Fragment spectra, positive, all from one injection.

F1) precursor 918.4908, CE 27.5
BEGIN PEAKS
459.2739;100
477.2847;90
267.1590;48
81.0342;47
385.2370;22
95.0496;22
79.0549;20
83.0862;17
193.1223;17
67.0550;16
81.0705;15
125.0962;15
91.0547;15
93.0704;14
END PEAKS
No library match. Formula: undetermined. Small ions: 125.0962 C8H13O+, 91.0547 C7H7+.

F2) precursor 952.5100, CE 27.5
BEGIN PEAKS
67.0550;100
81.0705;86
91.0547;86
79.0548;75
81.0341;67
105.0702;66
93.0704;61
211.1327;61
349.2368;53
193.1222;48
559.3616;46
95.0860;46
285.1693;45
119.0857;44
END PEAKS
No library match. Formula: undetermined. Small ions: 119.0857 C9H11+, 105.0702 C8H9+, 95.0860 C7H11+, 93.0704 C7H9+, 91.0547 C7H7+.

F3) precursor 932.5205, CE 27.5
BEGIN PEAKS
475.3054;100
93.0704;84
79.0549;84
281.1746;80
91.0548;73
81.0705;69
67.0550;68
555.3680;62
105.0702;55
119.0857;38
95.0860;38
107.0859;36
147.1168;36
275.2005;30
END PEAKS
Ion C46H78NO18+, likely [M+NH4]+ of C46H74O18; structure open.
Peaks:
- 555.3680: C34H51O6+
- 475.3054: C28H43O6+
- 281.1746: C16H25O4+
- 275.2005: C18H27O2+
- 147.1168: C11H15+
- 119.0857: C9H11+
- 107.0859: C8H11+
- 105.0702: C8H9+
- 95.0860: C7H11+
- 93.0704: C7H9+
- 91.0548: C7H7+
- 81.0705: C6H9+
- 79.0549: C6H7+
- 67.0550: C5H7+

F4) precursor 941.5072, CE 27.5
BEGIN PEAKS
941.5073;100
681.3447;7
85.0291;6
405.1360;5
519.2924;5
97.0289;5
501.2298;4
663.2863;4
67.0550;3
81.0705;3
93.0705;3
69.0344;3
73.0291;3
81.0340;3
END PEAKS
Ion C46H78NaO18+, likely [M+Na]+ of C46H78O18; structure open.
Peaks:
- 941.5073: C46H78NaO18+ precursor
- 681.3447: C33H54NaO13+
- 663.2863: C30H47O16+
- 519.2924: C27H44NaO8+
- 501.2298: C22H38NaO11+
- 405.1360: C15H26NaO11+
- 97.0289: C5H5O2+
- 93.0705: C7H9+
- 85.0291: C4H5O2+
- 81.0705: C6H9+
- 81.0340: C5H5O+
- 73.0291: C3H5O2+
- 69.0344: C4H5O+
- 67.0550: C5H7+

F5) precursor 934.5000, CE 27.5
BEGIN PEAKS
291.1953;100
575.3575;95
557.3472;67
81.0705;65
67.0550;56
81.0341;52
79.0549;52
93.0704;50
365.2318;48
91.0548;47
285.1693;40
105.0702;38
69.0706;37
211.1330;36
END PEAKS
Ion C45H76NO19+, likely [M+NH4]+ of C45H72O19; structure open.
Peaks:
- 575.3575: C33H51O8+
- 557.3472: C33H49O7+
- 365.2318: C21H33O5+
- 291.1953: C18H27O3+
- 285.1693: C15H25O5+
- 211.1330: C12H19O3+
- 105.0702: C8H9+
- 93.0704: C7H9+
- 91.0548: C7H7+
- 81.0705: C6H9+
- 81.0341: C5H5O+
- 79.0549: C6H7+
- 69.0706: C5H9+
- 67.0550: C5H7+

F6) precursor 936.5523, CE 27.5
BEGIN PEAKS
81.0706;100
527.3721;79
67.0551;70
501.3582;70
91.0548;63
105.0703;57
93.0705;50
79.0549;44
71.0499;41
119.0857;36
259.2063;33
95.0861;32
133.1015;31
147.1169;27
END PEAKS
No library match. Formula: undetermined. Small ions: 147.1169 C11H15+, 133.1015 C10H13+, 119.0857 C9H11+, 105.0703 C8H9+.

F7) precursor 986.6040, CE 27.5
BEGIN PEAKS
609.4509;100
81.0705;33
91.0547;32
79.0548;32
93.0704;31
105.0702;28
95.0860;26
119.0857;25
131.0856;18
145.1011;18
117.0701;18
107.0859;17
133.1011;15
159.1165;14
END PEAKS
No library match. Formula: undetermined. Small ions: 159.1165 C12H15+, 145.1011 C11H13+, 133.1011 C10H13+, 131.0856 C10H11+, 119.0857 C9H11+, 117.0701 C9H9+, 107.0859 C8H11+, 105.0702 C8H9+, 95.0860 C7H11+, 91.0547 C7H7+.

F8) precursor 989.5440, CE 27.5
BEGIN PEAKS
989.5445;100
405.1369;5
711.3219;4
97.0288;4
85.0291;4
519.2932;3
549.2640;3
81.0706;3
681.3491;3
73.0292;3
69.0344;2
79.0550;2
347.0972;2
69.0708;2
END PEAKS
Ion formula probably C51H82NaO17+.
Peaks:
- 989.5445: C51H82NaO17+ precursor
- 681.3491: C35H53O13+
- 519.2932: C27H44NaO8+
- 405.1369: C15H26NaO11+
- 347.0972: C14H19O10+
- 97.0288: C5H5O2+
- 85.0291: C4H5O2+
- 81.0706: C6H9+
- 79.0550: C6H7+
- 73.0292: C3H5O2+
- 69.0708: C5H9+
- 69.0344: C4H5O+

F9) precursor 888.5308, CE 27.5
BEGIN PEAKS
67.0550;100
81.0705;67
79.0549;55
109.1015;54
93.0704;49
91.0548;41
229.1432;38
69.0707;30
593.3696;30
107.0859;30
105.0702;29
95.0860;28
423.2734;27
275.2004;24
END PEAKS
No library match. Formula: undetermined. Small ions: 109.1015 C8H13+, 107.0859 C8H11+, 105.0702 C8H9+, 95.0860 C7H11+.

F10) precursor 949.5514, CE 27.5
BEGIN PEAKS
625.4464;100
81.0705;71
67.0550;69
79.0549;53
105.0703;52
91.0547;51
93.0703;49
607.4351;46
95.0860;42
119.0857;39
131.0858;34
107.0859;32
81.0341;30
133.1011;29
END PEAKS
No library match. Formula: undetermined. Precursor loses C12H20O10 to 625.4464. Small ions: 133.1011 C10H13+, 131.0858 C10H11+, 119.0857 C9H11+, 107.0859 C8H11+, 105.0703 C8H9+, 95.0860 C7H11+, 93.0703 C7H9+.

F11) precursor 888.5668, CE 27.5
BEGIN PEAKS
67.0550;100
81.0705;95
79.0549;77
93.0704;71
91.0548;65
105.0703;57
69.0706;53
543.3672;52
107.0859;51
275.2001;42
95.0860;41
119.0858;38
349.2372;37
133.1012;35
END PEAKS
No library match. Formula: undetermined. Small ions: 133.1012 C10H13+, 119.0858 C9H11+, 107.0859 C8H11+, 105.0703 C8H9+.

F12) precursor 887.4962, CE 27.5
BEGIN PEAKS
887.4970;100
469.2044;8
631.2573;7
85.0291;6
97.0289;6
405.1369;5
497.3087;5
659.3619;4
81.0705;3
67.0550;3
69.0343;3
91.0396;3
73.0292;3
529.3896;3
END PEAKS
Ion C43H76NaO17+, likely [M+Na]+ of C43H76O17; structure open.
Peaks:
- 887.4970: C43H76NaO17+ precursor
- 631.2573: C27H44NaO15+
- 529.3896: C33H53O5+
- 497.3087: C25H46NaO8+
- 469.2044: C21H34NaO10+
- 405.1369: C15H26NaO11+
- 97.0289: C5H5O2+
- 91.0396: C3H7O3+
- 85.0291: C4H5O2+
- 81.0705: C6H9+
- 73.0292: C3H5O2+
- 69.0343: C4H5O+
- 67.0550: C5H7+

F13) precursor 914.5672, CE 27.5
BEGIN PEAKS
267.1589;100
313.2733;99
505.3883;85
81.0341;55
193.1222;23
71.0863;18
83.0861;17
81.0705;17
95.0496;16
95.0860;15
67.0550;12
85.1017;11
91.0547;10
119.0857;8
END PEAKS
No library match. Formula: undetermined. Small ions: 119.0857 C9H11+, 95.0860 C7H11+, 95.0496 C6H7O+, 91.0547 C7H7+.

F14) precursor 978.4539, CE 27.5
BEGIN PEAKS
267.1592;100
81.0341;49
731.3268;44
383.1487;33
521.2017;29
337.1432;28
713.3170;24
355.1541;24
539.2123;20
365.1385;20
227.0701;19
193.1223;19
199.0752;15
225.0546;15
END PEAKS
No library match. Formula: undetermined.

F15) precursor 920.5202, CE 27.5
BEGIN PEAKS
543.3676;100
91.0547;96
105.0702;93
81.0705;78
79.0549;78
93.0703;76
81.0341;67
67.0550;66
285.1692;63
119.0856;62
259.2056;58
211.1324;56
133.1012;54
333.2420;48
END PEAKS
Ion C45H78NO18+, likely [M+NH4]+ of C45H74O18; structure open.
Peaks:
- 543.3676: C33H51O6+
- 333.2420: C21H33O3+
- 285.1692: C15H25O5+
- 259.2056: C18H27O+
- 211.1324: C12H19O3+
- 133.1012: C10H13+
- 119.0856: C9H11+
- 105.0702: C8H9+
- 93.0703: C7H9+
- 91.0547: C7H7+
- 81.0705: C6H9+
- 81.0341: C5H5O+
- 79.0549: C6H7+
- 67.0550: C5H7+

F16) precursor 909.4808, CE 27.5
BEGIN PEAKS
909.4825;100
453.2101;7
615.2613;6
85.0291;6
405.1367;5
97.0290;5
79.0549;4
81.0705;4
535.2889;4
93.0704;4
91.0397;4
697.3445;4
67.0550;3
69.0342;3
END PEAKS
Ion C45H74NaO17+, likely [M+Na]+ of C45H74O17; structure open.
Peaks:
- 909.4825: C45H74NaO17+ precursor
- 697.3445: C35H53O14+
- 615.2613: C27H44NaO14+
- 453.2101: C21H34NaO9+
- 405.1367: C15H26NaO11+
- 97.0290: C5H5O2+
- 93.0704: C7H9+
- 91.0397: C3H7O3+
- 85.0291: C4H5O2+
- 81.0705: C6H9+
- 79.0549: C6H7+
- 69.0342: C4H5O+
- 67.0550: C5H7+

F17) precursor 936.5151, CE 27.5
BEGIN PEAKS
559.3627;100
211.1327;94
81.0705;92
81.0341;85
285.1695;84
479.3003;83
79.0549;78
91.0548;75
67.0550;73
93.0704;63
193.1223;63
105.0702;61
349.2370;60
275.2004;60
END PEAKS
Ion formula probably C45H78NO19+.
Peaks:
- 559.3627: C33H51O7+
- 479.3003: C27H43O7+
- 349.2370: C21H33O4+
- 285.1695: C15H25O5+
- 275.2004: C18H27O2+
- 211.1327: C12H19O3+
- 193.1223: C12H17O2+
- 105.0702: C8H9+
- 93.0704: C7H9+
- 91.0548: C7H7+
- 81.0705: C6H9+
- 81.0341: C5H5O+
- 79.0549: C6H7+
- 67.0550: C5H7+

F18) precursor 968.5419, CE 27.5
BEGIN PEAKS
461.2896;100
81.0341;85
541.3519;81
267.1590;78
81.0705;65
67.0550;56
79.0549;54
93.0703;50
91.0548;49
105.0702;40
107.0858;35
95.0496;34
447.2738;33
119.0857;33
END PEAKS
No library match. Formula: undetermined. Small ions: 119.0857 C9H11+, 107.0858 C8H11+, 105.0702 C8H9+, 95.0496 C6H7O+, 93.0703 C7H9+.

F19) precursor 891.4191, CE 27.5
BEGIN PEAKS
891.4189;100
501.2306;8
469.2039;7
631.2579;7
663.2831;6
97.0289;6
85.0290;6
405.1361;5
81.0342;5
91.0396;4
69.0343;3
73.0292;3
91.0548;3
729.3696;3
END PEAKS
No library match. Formula: undetermined. Small ions: 97.0289 C5H5O2+.

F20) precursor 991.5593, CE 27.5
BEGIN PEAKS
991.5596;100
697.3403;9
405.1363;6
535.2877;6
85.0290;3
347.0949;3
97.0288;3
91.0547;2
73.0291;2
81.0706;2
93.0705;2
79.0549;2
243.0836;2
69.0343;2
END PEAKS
Ion formula probably C51H84NaO17+.
Peaks:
- 991.5596: C51H84NaO17+ precursor
- 697.3403: C33H54NaO14+
- 405.1363: C15H26NaO11+
- 347.0949: C12H20NaO10+
- 243.0836: C9H16NaO6+
- 97.0288: C5H5O2+
- 93.0705: C7H9+
- 91.0547: C7H7+
- 85.0290: C4H5O2+
- 81.0706: C6H9+
- 79.0549: C6H7+
- 73.0291: C3H5O2+
- 69.0343: C4H5O+

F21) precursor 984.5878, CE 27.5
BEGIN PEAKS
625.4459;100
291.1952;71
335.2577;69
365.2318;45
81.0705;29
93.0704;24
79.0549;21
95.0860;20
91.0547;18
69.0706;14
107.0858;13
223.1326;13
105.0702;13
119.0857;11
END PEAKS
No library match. Formula: undetermined. Small ions: 119.0857 C9H11+, 107.0858 C8H11+, 105.0702 C8H9+, 95.0860 C7H11+, 93.0704 C7H9+, 91.0547 C7H7+.

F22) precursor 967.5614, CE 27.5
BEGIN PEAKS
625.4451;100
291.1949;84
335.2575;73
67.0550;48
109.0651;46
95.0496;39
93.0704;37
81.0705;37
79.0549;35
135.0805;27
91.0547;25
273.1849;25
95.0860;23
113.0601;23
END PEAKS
Ion formula probably C51H83O17+.
Peaks:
- 625.4451: C39H61O6+
- 335.2575: C21H35O3+
- 291.1949: C18H27O3+
- 273.1849: C18H25O2+
- 135.0805: C9H11O+
- 113.0601: C6H9O2+
- 109.0651: C7H9O+
- 95.0860: C7H11+
- 95.0496: C6H7O+
- 93.0704: C7H9+
- 91.0547: C7H7+
- 81.0705: C6H9+
- 79.0549: C6H7+
- 67.0550: C5H7+

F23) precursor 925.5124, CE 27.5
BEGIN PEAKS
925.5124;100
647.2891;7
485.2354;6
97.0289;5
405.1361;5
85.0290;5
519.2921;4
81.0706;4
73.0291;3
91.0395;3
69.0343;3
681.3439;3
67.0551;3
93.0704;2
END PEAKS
Ion formula probably C46H78NaO17+.
Peaks:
- 925.5124: C46H78NaO17+ precursor
- 681.3439: C33H54NaO13+
- 647.2891: C28H48NaO15+
- 519.2921: C27H44NaO8+
- 485.2354: C22H38NaO10+
- 405.1361: C15H26NaO11+
- 97.0289: C5H5O2+
- 93.0704: C7H9+
- 91.0395: C3H7O3+
- 85.0290: C4H5O2+
- 81.0706: C6H9+
- 73.0291: C3H5O2+
- 69.0343: C4H5O+
- 67.0551: C5H7+

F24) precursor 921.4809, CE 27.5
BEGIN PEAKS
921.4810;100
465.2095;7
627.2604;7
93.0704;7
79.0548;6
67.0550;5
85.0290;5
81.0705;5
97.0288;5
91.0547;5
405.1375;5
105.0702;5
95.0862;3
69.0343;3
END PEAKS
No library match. Formula: undetermined. Small ions: 105.0702 C8H9+, 97.0288 C5H5O2+, 93.0704 C7H9+, 91.0547 C7H7+.

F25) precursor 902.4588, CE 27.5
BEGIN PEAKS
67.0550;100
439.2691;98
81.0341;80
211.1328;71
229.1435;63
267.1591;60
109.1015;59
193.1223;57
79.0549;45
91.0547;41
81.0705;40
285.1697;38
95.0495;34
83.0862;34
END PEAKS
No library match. Formula: undetermined. Small ions: 109.1015 C8H13+, 95.0495 C6H7O+, 91.0547 C7H7+.

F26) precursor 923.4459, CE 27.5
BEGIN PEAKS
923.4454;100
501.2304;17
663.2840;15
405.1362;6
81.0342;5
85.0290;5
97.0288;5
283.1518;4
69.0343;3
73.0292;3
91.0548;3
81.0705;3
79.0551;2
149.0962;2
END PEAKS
Ion C41H72NaO21+, likely [M+Na]+ of C41H72O21; structure open.
Peaks:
- 923.4454: C41H72NaO21+ precursor
- 501.2304: C22H38NaO11+
- 405.1362: C15H26NaO11+
- 283.1518: C13H24NaO5+
- 149.0962: C10H13O+
- 97.0288: C5H5O2+
- 91.0548: C7H7+
- 85.0290: C4H5O2+
- 81.0705: C6H9+
- 81.0342: C5H5O+
- 79.0551: C6H7+
- 73.0292: C3H5O2+
- 69.0343: C4H5O+

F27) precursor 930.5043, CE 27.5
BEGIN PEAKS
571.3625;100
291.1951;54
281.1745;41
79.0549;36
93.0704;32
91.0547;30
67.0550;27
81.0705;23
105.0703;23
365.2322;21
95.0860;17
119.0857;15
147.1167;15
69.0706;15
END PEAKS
Ion C46H76NO18+, likely [M+NH4]+ of C46H72O18; structure open.
Peaks:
- 571.3625: C34H51O7+
- 365.2322: C21H33O5+
- 291.1951: C18H27O3+
- 281.1745: C16H25O4+
- 147.1167: C11H15+
- 119.0857: C9H11+
- 105.0703: C8H9+
- 95.0860: C7H11+
- 93.0704: C7H9+
- 91.0547: C7H7+
- 81.0705: C6H9+
- 79.0549: C6H7+
- 69.0706: C5H9+
- 67.0550: C5H7+

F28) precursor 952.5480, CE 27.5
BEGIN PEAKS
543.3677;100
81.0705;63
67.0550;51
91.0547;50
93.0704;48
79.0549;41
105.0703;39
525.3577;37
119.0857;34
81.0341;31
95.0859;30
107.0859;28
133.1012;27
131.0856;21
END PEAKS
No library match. Formula: undetermined. Small ions: 133.1012 C10H13+, 131.0856 C10H11+, 119.0857 C9H11+, 107.0859 C8H11+, 105.0703 C8H9+, 95.0859 C7H11+.

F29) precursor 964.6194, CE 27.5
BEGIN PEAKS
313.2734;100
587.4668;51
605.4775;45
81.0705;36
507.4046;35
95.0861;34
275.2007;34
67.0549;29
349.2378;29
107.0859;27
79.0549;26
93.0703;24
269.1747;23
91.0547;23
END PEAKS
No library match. Formula: undetermined. Small ions: 107.0859 C8H11+, 93.0703 C7H9+, 91.0547 C7H7+.

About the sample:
Species named by the depositors: Cheniella glauca
Instrument: Q Exactive
Data set: Reference metabolome of Cheniella glauca, several tissues, redundant spectra removed
